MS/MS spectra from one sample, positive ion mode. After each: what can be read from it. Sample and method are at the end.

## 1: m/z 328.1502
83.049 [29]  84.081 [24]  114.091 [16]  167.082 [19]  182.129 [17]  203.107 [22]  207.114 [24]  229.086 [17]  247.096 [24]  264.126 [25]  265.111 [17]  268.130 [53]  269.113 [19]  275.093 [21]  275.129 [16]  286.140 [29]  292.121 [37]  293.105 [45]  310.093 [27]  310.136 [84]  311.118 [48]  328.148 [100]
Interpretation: Precursor loses C2H2O to 286.140, C2H4O2 to 268.130. Low-mass fragments fit 167.082 C8H11N2O2+, 114.091 C6H12NO+, 84.081 C5H10N+, 83.049 C5H7O+. Often a marker: 84.081 (lysine or pipecolate immonium); isomers are possible. It comes off at 162 s.

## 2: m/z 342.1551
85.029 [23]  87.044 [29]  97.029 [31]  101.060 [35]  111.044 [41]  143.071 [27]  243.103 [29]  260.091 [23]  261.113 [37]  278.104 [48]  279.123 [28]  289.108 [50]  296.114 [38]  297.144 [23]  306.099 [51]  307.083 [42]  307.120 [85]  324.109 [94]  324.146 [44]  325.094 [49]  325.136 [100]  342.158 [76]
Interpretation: Precursor loses C2H6O to 296.114. Low-mass fragments fit 143.071 C7H11O3+, 111.044 C6H7O2+, 101.060 C5H9O2+, 97.029 C5H5O2+, 87.044 C4H7O2+, 85.029 C4H5O2+. It comes off at 158 s.

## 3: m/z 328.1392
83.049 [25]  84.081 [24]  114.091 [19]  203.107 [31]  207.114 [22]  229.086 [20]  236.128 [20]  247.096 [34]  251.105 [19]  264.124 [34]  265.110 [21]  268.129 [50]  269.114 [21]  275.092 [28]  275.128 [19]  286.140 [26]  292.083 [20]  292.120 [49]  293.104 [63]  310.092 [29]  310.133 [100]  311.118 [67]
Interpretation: Precursor loses CH2O2 + H2O to 264.124. Low-mass fragments fit 114.091 C6H12NO+, 84.081 C5H10N+, 83.049 C5H7O+. Often a marker: 84.081 (lysine or pipecolate immonium); isomers are possible. It comes off at 163 s.

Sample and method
Source given for the study: environmental samples
Instrument: Q Exactive
Study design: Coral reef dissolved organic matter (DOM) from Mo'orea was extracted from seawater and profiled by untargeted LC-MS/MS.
Material: seawater DOM (PPL extract)
Setting: coral reef, Mo'orea
Method: Q Exactive LC-MS/MS, PPL extract
Dataset: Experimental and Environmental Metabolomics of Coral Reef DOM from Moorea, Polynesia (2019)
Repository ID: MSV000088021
